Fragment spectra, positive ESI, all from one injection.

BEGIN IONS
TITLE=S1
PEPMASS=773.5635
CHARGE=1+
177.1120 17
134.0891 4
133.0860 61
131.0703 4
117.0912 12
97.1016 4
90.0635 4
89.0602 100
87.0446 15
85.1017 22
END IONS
Likely formula C39H80O14 ([M+H]+, ion C39H81O14+). Likely class: Organooxygen compounds. Observed at 332 s.
Ranked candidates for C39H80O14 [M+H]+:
- 29% CCCCCCCCCCCCCOCCOCCOCCOCCOCCOCCOCCOCCOCCOCCOCCOCCOCCO
- 4% CC(C)CCCCCCCCCCOCCOCCOCCOCCOCCOCCOCCOCCOCCOCCOCCOCCOCCO
- 67% something else

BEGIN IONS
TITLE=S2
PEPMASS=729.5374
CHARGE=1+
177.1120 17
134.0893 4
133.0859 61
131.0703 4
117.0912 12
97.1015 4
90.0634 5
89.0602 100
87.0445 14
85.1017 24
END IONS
Ion formula probably C37H77O13+. A better scan would help confirm this. Observed at 330 s.
Ranked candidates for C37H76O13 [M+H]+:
- 16% CCCCCCCCCCCCCOCCOCCOCCOCCOCCOCCOCCOCCOCCOCCOCCOCCO
- 3% CC(C)CCCCCCCCCCOCCOCCOCCOCCOCCOCCOCCOCCOCCOCCOCCOCCO
- 81% something else

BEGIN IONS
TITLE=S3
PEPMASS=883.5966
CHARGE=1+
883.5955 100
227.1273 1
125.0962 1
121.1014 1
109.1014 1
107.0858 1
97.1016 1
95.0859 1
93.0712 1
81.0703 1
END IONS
Likely formula C43H88O16 ([M+Na]+, ion C43H88NaO16+). Another ion of the same compound would help confirm this. Observed at 329 s.

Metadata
Listed for the study as a whole: Homo sapiens, environmental samples
Mass spectrometer: Orbitrap (Q-Exactive)
Preparation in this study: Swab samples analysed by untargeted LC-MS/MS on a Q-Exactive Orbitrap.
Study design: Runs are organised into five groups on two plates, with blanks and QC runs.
Material: swab
Accession: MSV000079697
